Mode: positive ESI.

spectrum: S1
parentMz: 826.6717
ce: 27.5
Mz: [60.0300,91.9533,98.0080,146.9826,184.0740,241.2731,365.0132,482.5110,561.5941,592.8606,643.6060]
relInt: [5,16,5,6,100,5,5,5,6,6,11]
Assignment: Likely formula C48H92NO7P ([M+H]+, ion C48H93NO7P+). Class: Glycerophospholipids. A better scan would help confirm this. Estimated probability 0.80. Observed at 16.2 min.
Peak assignments: m/z 643.6060 C43H79O3+ loss of C5H14NO4P | m/z 561.5941 C39H77O+ | m/z 184.0740 C5H15NO4P+

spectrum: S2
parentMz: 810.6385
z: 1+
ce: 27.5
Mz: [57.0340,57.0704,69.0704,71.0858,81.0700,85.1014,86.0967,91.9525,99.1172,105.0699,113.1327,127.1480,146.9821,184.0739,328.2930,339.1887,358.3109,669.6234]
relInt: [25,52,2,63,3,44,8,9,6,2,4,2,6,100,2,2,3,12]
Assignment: Tentative composition C47H89NO7P+. Class: Glycerophospholipids. Estimated probability 0.72. Observed at 16.2 min.
Peak assignments: m/z 669.6234 C45H81O3+ loss of C2H8NO4P | m/z 184.0739 C5H15NO4P+ | m/z 113.1327 C8H17+ | m/z 99.1172 C7H15+ | m/z 86.0967 C5H12N+ | m/z 85.1014 C6H13+ | m/z 71.0858 C5H11+ | m/z 57.0704 C4H9+ | m/z 57.0340 C3H5O+

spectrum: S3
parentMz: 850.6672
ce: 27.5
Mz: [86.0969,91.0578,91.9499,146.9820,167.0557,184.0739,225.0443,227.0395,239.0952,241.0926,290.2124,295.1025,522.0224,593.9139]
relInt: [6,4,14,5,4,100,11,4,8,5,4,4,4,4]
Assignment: Likely formula C50H92NO7P ([M+H]+, ion C50H93NO7P+). Estimated probability 0.83. The spectrum may be mixed. Observed at 16.2 min.
Peak assignments: m/z 184.0739 C5H15NO4P+ | m/z 86.0969 C5H12N+

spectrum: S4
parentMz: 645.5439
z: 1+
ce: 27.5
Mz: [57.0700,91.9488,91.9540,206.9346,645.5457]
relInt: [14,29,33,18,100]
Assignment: Likely inorganic or metal-containing ion. Estimated probability 0.65. Observed at 16.2 min.

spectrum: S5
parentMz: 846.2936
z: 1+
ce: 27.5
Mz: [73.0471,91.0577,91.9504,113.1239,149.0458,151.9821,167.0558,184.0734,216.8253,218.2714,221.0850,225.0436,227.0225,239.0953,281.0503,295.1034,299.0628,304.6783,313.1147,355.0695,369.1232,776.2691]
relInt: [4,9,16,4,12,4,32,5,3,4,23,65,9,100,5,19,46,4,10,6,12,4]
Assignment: Likely siloxane background ion. Estimated probability 0.95. Observed at 16.2 min.

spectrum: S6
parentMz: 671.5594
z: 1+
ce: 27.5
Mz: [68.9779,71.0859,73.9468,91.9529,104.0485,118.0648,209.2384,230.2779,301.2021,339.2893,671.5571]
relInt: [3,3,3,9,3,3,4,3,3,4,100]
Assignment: Tentative composition C41H76NaO5+. Another ion of the same compound would help confirm this. Observed at 16.3 min.

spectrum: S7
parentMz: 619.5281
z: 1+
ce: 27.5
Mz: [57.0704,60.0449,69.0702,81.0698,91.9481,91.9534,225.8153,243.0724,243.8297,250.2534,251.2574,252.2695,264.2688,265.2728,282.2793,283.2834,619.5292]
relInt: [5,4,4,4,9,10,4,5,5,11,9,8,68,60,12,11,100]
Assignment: Low-mass fragments fit 81.0698 C6H9+, 69.0702 C5H9+, 60.0449 C2H6NO+, 57.0704 C4H9+. Observed at 16.3 min.

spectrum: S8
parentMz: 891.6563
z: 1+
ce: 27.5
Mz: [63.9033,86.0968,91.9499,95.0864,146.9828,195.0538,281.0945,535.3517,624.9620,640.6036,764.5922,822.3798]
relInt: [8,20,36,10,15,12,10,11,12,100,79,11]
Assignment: Low-mass fragments fit 95.0864 C7H11+, 86.0968 C5H12N+. Commonly read as 86.0968 (leucine or isoleucine immonium), though other structures fit. Observed at 16.3 min.

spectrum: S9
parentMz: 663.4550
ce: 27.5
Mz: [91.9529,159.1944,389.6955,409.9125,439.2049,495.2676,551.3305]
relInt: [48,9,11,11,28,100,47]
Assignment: Likely Tris(2,4-di-tert-butylphenyl)phosphate, CC(C)(C)c1ccc(OP(=O)(Oc2ccc(C(C)(C)C)cc2C(C)(C)C)Oc2ccc(C(C)(C)C)cc2C(C)(C)C)c(C(C)(C)C)c1 or a close isomer (C42H63O4P, [M+H]+). Estimated probability 0.86. Observed at 16.3 min.
Peak assignments: m/z 551.3305 C34H48O4P+ loss of C8H16 | m/z 495.2676 C30H40O4P+ loss of C12H24 | m/z 439.2049 C26H32O4P+
Chance of each structure for C42H63O4P [M+H]+: Tris(2,4-di-tert-butylphenyl)phosphate, CC(C)(C)c1ccc(OP(=O)(Oc2ccc(C(C)(C)C)cc2C(C)(C)C)Oc2ccc(C(C)(C)C)cc2C(C)(C)C)c(C(C)(C)C)c1 (0.38) | tris(3,5-ditert-butylphenyl) phosphate, CC(C)(C)c1cc(OP(=O)(Oc2cc(C(C)(C)C)cc(C(C)(C)C)c2)Oc2cc(C(C)(C)C)cc(C(C)(C)C)c2)cc(C(C)(C)C)c1 (0.04) | not listed (0.58)

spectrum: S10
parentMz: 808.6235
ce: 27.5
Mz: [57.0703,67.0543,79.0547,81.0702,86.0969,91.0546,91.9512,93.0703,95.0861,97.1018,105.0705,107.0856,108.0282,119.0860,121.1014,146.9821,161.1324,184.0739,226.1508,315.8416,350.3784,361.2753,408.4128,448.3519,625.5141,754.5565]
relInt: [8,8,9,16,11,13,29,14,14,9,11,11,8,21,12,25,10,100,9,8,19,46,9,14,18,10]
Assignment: Tentative composition C47H87NO7P+. Estimated probability 0.61. Observed at 16.4 min.
Peak assignments: m/z 625.5141 C34H74O7P+ loss of C13H13N | m/z 361.2753 C23H37O3+ | m/z 350.3784 C24H48N+ | m/z 184.0739 C5H15NO4P+ | m/z 161.1324 C12H17+ | m/z 121.1014 C9H13+ | m/z 119.0860 C9H11+ | m/z 108.0282 C2H6NO4+ | m/z 107.0856 C8H11+ | m/z 105.0705 C8H9+ | m/z 97.1018 C7H13+ | m/z 95.0861 C7H11+ | m/z 93.0703 C7H9+ | m/z 91.0546 C7H7+ | m/z 86.0969 C5H12N+ | m/z 81.0702 C6H9+ | m/z 79.0547 C6H7+ | m/z 67.0543 C5H7+ | m/z 57.0703 C4H9+

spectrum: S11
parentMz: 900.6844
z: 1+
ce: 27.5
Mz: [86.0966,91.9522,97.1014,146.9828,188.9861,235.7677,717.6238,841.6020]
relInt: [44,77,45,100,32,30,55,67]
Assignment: Probably PC O-44:5, C52H96NO7P, as [M+Na]+. Another ion of the same compound would help confirm this. Estimated probability 0.75. Observed at 16.4 min.
Peak assignments: m/z 146.9828 C2H5NaO4P+ | m/z 97.1014 C7H13+ | m/z 86.0966 C5H12N+

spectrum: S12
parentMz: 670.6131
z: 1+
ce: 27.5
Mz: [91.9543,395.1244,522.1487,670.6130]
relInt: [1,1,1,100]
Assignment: The ion is C42H81NNaO3+. Another ion of the same compound would help confirm this. Observed at 16.5 min.

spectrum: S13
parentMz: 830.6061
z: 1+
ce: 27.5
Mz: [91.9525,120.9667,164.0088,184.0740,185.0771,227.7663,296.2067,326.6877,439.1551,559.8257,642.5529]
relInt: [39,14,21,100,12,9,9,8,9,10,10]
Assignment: Tentative composition C47H86NNaO7P+. Another ion of the same compound would help confirm this. Estimated probability 0.84. Observed at 16.5 min.
Peak assignments: m/z 164.0088 C2H8NNaO4P+

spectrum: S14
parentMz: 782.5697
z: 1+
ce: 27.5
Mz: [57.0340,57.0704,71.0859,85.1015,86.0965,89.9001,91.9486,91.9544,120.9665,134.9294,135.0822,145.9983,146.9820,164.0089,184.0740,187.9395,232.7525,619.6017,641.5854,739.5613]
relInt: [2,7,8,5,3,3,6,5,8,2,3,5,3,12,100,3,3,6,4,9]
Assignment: A weak lead: PC 36:4, C44H80NO8P, [M+H]+. Estimated probability 0.57. Observed at 16.5 min.
Peak assignments: m/z 739.5613 C43H80O7P+ loss of HNCO | m/z 619.6017 C41H79O3+ loss of C3H2NO5P | m/z 184.0740 C5H15NO4P+ | m/z 85.1015 C6H13+ | m/z 71.0859 C5H11+ | m/z 57.0704 C4H9+

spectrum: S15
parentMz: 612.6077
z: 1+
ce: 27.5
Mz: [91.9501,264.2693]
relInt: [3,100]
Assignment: A weak lead: Cer 42:2;O2, C42H81NO3, [M+H-2H2O]+. Another ion of the same compound would help confirm this. Estimated probability 0.56. Observed at 16.5 min.
Peak assignments: m/z 264.2693 C18H34N+

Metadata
Organism or sample type: Mus musculus
Mass spectrometer: Thermo Q Exactive Orbitrap
Material: blood plasma
Treatment: vehicle
Medium: high-fat diet
This injection: chromatography: Reversed phase; Thermo Acclaim C30 (150 x 2.1mm,3um)
Dataset: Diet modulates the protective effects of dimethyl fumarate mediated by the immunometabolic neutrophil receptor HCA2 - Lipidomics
